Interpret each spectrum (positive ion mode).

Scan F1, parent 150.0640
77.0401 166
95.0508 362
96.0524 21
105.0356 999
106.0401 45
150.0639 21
Ion formula C9H9O2+; adduct and structure open. The selected precursor is its M+1 isotope peak. Eluted at 0.6 min.

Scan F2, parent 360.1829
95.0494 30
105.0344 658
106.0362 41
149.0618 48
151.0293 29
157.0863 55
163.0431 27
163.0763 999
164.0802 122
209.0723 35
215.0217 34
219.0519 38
Tentatively Di(propylene glycol) dibenzoate, CC(COCC(C)OC(=O)c1ccccc1)OC(=O)c1ccccc1 (C20H22O5, [M+NH4]+). Class: Benzene and substituted derivatives. Eluted at 0.6 min.
Ranked candidates for C20H22O5 [M+NH4]+: Di(propylene glycol) dibenzoate, CC(COCC(C)OC(=O)c1ccccc1)OC(=O)c1ccccc1: 62%; 2-(2-benzoyloxypropoxy)propyl benzoate, CC(COC(=O)c1ccccc1)OCC(C)OC(=O)c1ccccc1: 14%; 2-(1-benzoyloxypropan-2-yloxy)propyl benzoate, CC(COC(=O)c1ccccc1)OC(C)COC(=O)c1ccccc1: 6%; 3-(3-benzoyloxypropoxy)propyl benzoate, O=C(OCCCOCCCOC(=O)c1ccccc1)c1ccccc1: 4%; none of these: 14%
Fragment ions: 105.0344 C7H5O+; 149.0618 C9H9O2+; 157.0863 C8H13O3+; 163.0763 C10H11O2+

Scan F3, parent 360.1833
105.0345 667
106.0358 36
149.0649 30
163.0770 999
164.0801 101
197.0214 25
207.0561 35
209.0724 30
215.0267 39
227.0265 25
Tentatively Di(propylene glycol) dibenzoate, CC(COCC(C)OC(=O)c1ccccc1)OC(=O)c1ccccc1 (C20H22O5, [M+NH4]+). Class: Benzene and substituted derivatives. Eluted at 0.8 min.
Ranked candidates for C20H22O5 [M+NH4]+: Di(propylene glycol) dibenzoate, CC(COCC(C)OC(=O)c1ccccc1)OC(=O)c1ccccc1: 63%; 2-(2-benzoyloxypropoxy)propyl benzoate, CC(COC(=O)c1ccccc1)OCC(C)OC(=O)c1ccccc1: 14%; 2-(1-benzoyloxypropan-2-yloxy)propyl benzoate, CC(COC(=O)c1ccccc1)OC(C)COC(=O)c1ccccc1: 6%; 3-(3-benzoyloxypropoxy)propyl benzoate, O=C(OCCCOCCCOC(=O)c1ccccc1)c1ccccc1: 4%; none of these: 13%
Fragment ions: 105.0345 C7H5O+; 163.0770 C10H11O2+

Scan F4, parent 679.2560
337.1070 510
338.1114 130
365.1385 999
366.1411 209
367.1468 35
Tentative formulas, best first: C28H43N2O17+ (score 0.09, explains 100%); C31H44NaO15+ (score 0.08, explains 100%). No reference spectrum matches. Eluted at 0.8 min.

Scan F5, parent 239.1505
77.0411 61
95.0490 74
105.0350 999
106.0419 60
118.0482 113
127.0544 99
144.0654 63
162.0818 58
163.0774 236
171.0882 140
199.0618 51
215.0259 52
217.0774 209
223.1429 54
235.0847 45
Ion formula probably C10H23O6+. Another ion of the same compound would help confirm this. Eluted at 1.0 min.
Fragment ions: 95.0490 C6H7O+; 105.0350 C7H5O+

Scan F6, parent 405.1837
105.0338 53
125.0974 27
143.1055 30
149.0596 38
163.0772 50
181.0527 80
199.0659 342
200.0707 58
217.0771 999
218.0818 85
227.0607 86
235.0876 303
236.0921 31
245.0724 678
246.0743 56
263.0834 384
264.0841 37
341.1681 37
Tentative formulas, best first: C21H29N2O4S+ (score 0.13, explains 100%). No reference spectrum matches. Eluted at 1.0 min.

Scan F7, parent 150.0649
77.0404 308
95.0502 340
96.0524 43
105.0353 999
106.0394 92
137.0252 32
Tentative formulas, best first: C7H8N3O+ (score 0.55, explains 82%). If right, neutral C7H7N3O, [M+H]+. Under C7H8N3O+: main product ions: 95.0502 C6H7O+, 77.0404 C6H5+. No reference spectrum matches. Eluted at 1.1 min.

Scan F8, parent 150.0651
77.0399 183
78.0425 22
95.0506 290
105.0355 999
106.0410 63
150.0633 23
Ion formula probably C7H8N3O+. This scan alone may not settle the call. Some main peaks are unassigned, so the spectrum may be mixed. Eluted at 1.2 min.

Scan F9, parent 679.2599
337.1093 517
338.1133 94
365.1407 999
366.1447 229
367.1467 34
Tentative formulas, best first: C33H43O15+ (score 0.46, explains 100%). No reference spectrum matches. Eluted at 1.4 min.

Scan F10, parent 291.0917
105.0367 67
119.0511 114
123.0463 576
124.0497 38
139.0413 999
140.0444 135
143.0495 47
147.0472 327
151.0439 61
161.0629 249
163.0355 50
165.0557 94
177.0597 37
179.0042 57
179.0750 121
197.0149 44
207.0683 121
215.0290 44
Tentative formulas, best first: C13H15N4O2S+ (score 0.39, explains 94%). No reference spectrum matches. Eluted at 1.6 min.

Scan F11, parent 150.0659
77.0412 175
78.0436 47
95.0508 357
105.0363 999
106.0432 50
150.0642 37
C7H8N3O+; most likely C7H7N3O as [M+H]+. No structure assigned. Some main peaks are unassigned, so the spectrum may be mixed. Eluted at 1.7 min.

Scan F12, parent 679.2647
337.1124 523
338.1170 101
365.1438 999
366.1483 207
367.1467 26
Tentative formulas, best first: C33H43O15+ (score 0.23, explains 100%). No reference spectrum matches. Eluted at 1.9 min.

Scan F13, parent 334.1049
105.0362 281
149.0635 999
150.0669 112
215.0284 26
Tentative formulas, best first: C16H20N3OS2+ (score 0.64, explains 100%). If right, neutral C16H19N3OS2, [M+H]+. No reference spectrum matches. Eluted at 2.1 min.

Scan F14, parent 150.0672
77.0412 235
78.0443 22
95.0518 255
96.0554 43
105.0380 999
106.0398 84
C7H8N3O+; most likely C7H7N3O as [M+H]+. No structure assigned. Some main peaks are unassigned, so the spectrum may be mixed. Eluted at 2.2 min.

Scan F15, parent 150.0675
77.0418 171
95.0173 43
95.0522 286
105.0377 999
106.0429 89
C7H8N3O+; most likely C7H7N3O as [M+H]+. No structure assigned. Some main peaks are unassigned, so the spectrum may be mixed. Eluted at 2.4 min.

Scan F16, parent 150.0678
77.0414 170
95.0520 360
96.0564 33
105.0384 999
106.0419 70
Ion formula probably C7H8N3O+. This scan alone may not settle the call. Some main peaks are unassigned, so the spectrum may be mixed. Eluted at 2.4 min.

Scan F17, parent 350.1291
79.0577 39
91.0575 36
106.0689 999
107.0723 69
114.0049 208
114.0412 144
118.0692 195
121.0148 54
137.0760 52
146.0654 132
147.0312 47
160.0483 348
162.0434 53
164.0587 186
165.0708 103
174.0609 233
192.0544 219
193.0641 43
No formula scored well. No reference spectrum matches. Eluted at 2.6 min.

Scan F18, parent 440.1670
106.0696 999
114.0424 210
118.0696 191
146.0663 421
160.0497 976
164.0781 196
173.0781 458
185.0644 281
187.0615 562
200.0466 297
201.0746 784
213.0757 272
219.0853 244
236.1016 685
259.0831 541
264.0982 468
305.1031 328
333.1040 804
Tentative formulas, best first: C20H30N3O4S2+ (score 0.36, explains 95%); C23H26N3O4S+ (score 0.15, explains 95%). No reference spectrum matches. Eluted at 3.2 min.

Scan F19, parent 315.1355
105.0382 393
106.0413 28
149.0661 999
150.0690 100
Ion formula probably C16H24ClO4+. Another ion of the same compound would help confirm this. Some main peaks are unassigned, so the spectrum may be mixed. Eluted at 3.2 min.

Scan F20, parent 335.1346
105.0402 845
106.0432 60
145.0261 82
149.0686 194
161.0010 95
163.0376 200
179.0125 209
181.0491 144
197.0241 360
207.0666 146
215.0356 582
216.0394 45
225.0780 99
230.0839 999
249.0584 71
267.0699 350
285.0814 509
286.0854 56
Mass differences fit C5H8 to 267.0699. Tentative formulas, best first: C15H19N4O5+ (score 0.24, explains 86%). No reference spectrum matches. Eluted at 3.7 min.

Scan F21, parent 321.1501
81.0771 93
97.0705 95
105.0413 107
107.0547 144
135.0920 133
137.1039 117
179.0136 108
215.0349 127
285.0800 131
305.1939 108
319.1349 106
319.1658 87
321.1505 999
Ion formula probably C19H22NaO3+. Another ion of the same compound would help confirm this. Eluted at 4.1 min.

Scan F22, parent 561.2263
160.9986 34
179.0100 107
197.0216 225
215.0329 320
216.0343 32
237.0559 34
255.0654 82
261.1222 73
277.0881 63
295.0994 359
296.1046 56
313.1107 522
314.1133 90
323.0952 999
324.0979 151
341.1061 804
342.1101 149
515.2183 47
Tentative formulas, best first: C28H37N2O8S+ (score 0.18, explains 98%); C31H33N2O8+ (score 0.09, explains 98%). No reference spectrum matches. Eluted at 4.6 min.

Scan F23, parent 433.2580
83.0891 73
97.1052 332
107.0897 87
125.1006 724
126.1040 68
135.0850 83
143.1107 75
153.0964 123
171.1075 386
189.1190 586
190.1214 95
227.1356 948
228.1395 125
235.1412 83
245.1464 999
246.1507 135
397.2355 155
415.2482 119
Mass differences fit H2O to 415.2482, 2 H2O to 397.2355. No formula scored well. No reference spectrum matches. Eluted at 4.8 min.

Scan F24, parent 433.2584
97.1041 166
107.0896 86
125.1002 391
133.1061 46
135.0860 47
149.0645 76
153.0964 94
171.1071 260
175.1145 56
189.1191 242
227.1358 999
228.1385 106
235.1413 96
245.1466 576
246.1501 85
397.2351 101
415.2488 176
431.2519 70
Mass differences fit H2O to 415.2488, 2 H2O to 397.2351. No formula scored well. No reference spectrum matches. Eluted at 4.9 min.

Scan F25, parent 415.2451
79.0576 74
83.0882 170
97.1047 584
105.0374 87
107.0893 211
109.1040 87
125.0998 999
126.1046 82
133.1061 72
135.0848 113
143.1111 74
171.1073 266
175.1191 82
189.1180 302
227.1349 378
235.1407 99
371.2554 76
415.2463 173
Ion formula probably C23H36NaO5+. Another ion of the same compound would help confirm this. Some main peaks are unassigned, so the spectrum may be mixed. Eluted at 4.9 min.

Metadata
Species: Homo sapiens
Acquired on: maXis
Preparation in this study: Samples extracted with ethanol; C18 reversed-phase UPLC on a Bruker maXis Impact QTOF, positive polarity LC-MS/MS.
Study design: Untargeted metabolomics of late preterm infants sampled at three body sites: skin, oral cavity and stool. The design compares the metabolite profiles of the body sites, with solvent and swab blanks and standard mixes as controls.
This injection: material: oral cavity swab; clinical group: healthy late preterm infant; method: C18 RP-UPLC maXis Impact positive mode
